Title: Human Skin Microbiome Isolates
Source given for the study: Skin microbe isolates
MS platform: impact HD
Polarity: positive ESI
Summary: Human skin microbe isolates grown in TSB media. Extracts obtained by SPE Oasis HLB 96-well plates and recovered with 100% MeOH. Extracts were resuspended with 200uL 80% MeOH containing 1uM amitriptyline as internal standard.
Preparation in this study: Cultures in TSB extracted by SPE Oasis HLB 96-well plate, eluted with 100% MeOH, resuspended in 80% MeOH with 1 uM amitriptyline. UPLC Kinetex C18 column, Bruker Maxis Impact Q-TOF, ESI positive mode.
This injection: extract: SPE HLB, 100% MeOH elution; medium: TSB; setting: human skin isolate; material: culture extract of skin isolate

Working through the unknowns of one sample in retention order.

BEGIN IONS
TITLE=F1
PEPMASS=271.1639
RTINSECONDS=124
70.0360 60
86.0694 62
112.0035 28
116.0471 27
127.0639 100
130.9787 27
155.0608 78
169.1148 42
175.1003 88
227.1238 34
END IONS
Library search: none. No confident formula.

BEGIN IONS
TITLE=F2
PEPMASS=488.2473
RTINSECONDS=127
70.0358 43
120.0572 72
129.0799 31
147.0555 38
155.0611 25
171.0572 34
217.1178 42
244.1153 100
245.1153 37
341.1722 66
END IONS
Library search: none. No confident formula.

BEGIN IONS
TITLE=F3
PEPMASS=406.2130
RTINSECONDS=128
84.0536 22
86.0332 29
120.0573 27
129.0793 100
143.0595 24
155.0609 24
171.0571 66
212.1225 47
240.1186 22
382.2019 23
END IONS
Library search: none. No confident formula. Small ions: 155.0609 C10H7N2+.
